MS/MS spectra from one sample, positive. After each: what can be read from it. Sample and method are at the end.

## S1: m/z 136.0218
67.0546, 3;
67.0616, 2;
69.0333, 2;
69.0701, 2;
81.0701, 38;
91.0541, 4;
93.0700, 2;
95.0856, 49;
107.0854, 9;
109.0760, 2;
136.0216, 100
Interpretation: Formula: undetermined. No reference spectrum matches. Elutes at 253 s.

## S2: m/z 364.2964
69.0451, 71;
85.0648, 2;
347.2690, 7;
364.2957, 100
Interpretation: Best ion formula, uncertain: C21H38N3O2+. Estimated probability 0.76. Elutes at 255 s.
Fragment ions: m/z 69.0451 C3H5N2+ | m/z 347.2690 C21H35N2O2+ loss of NH3 | m/z 364.2957 C21H38N3O2+ (precursor)
Possible structures for C21H37N3O2 [M+H]+ (probability): 28% amino (Z,12S)-12-imidazol-1-yloctadec-9-enoate, CCCCCCC(CC=CCCCCCCCC(=O)ON)n1ccnc1 | 72% other

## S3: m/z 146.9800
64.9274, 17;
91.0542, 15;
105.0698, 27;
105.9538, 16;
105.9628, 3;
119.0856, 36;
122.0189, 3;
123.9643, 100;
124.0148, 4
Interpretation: Likely inorganic or metal-containing ion. This scan alone may not settle the call. Estimated probability 0.75. Elutes at 242 s.

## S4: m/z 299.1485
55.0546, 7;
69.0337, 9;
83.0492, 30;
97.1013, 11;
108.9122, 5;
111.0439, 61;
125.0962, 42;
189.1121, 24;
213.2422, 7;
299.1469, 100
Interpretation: Candidate ion formulas, none certain: C15H23O6+ (score 0.88, explains 87%). The first would be C15H22O6 as [M+H]+. If C15H23O6+: fragment formulas: 189.1121 C9H17O4+, 125.0962 C8H13O+, 111.0439 C6H7O2+, 97.1013 C7H13+, 83.0492 C5H7O+, 69.0337 C4H5O+, 55.0546 C4H7+. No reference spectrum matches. Elutes at 232 s.

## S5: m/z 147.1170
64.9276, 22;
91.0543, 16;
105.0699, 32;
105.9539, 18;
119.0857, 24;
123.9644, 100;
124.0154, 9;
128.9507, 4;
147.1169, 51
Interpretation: Best ion formula, uncertain: C11H15+. Some main peaks are unassigned, so the spectrum may be mixed. Elutes at 255 s.

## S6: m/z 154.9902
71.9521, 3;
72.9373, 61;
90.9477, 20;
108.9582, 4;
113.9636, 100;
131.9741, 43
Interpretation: Likely inorganic or metal-containing ion. Estimated probability 0.80. Elutes at 229 s.

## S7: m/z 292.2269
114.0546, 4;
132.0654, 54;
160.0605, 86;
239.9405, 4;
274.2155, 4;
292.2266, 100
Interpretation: The ion is C18H30NO2+. This scan alone may not settle the call. Some main peaks are unassigned, so the spectrum may be mixed. Elutes at 233 s.

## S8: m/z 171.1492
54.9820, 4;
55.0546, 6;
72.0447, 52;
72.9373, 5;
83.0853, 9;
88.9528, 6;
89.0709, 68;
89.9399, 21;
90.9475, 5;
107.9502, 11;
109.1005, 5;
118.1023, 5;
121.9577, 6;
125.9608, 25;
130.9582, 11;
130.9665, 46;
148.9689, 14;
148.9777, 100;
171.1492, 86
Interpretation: Best ion formula, uncertain: C9H19N2O+. Some main peaks are unassigned, so the spectrum may be mixed. Elutes at 244 s.

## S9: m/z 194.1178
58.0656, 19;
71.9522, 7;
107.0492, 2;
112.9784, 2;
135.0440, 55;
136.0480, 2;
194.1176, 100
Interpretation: Tentatively (4-carboxyphenyl)methyl-trimethylazanium, C[N+](C)(C)Cc1ccc(C(=O)O)cc1 (C11H16NO2, [M]+). Estimated probability 0.57. Elutes at 252 s.
Fragment ions: m/z 58.0656 C3H8N+ | m/z 107.0492 C7H7O+ loss of C4H9NO | m/z 135.0440 C8H7O2+ loss of C3H9N | m/z 194.1176 C11H16NO2+ (precursor)
Possible structures for C11H16NO2 [M]+ (probability): 57% (4-carboxyphenyl)methyl-trimethylazanium, C[N+](C)(C)Cc1ccc(C(=O)O)cc1 | 6% (3-carboxyphenyl)methyl-trimethylazanium, C[N+](C)(C)Cc1cccc(C(=O)O)c1 | 37% other

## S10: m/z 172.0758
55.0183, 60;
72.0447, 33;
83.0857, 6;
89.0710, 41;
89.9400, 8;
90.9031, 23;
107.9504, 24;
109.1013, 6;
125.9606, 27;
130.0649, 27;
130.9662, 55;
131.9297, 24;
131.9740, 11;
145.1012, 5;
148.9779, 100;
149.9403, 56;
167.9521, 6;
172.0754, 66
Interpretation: Best ion formula, uncertain: C11H10NO+. Some main peaks are unassigned, so the spectrum may be mixed. Elutes at 226 s.

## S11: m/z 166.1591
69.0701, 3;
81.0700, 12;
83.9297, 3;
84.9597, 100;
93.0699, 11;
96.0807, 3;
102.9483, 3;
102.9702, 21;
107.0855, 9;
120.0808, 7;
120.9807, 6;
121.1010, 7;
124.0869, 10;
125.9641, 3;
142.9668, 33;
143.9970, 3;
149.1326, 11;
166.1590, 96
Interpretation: The ion is C11H20N+. Another ion of the same compound would help confirm this. Some main peaks are unassigned, so the spectrum may be mixed. Elutes at 237 s.

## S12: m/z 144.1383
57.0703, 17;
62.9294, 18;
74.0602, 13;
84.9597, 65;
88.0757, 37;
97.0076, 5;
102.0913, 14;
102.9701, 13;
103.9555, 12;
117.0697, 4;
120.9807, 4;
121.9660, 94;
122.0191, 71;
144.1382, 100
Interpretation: Likely formula C8H17NO ([M+H]+, ion C8H18NO+). Some main peaks are unassigned, so the spectrum may be mixed. Elutes at 241 s.

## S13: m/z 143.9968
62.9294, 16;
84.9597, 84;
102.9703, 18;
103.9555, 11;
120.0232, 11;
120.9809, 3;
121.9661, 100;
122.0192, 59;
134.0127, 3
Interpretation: Likely inorganic or metal-containing ion. This scan alone may not settle the call. Estimated probability 0.78. Elutes at 239 s.

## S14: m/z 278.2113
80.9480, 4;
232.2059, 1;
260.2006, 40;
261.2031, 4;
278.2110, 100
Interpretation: Likely formula C17H27NO2 ([M+H]+, ion C17H28NO2+). Estimated probability 0.84. Elutes at 230 s.
Fragment ions: m/z 260.2006 C17H26NO+ loss of H2O | m/z 278.2110 C17H28NO2+ (precursor)

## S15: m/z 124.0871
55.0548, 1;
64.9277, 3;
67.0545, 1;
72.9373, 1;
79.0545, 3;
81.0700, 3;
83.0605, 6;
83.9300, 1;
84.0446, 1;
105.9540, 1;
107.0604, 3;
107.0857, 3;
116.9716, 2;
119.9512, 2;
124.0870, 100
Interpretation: The ion is C6H10N3+. This scan alone may not settle the call. Elutes at 258 s.

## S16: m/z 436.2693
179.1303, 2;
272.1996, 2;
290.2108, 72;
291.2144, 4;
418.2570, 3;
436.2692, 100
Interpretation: Likely formula C24H37NO6 ([M+H]+, ion C24H38NO6+). Estimated probability 0.76. Elutes at 242 s.
Fragment ions: m/z 290.2108 C18H28NO2+ | m/z 418.2570 C24H36NO5+ loss of H2O | m/z 436.2692 C24H38NO6+ (precursor)

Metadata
Source: Mus musculus
MS platform: Q Exactive
Preparation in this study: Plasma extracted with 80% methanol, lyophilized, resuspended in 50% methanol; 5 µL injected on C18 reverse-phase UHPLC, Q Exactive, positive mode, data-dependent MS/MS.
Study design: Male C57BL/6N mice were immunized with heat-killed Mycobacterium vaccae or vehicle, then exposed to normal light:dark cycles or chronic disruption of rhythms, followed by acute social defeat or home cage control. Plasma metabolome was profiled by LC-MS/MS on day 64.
Material: blood plasma
Latitude and longitude as deposited: 40.10 N, 107.25 W
Social defeat: yes
Strain: C57BL/6N
Setting: chronic disruption of rhythms
Time: day 64
Method: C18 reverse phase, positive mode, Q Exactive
Treatment: vehicle (borate-buffered saline)
Dataset: ONR Primary - plasma
Tags: GNPS, sleep, metabolomics
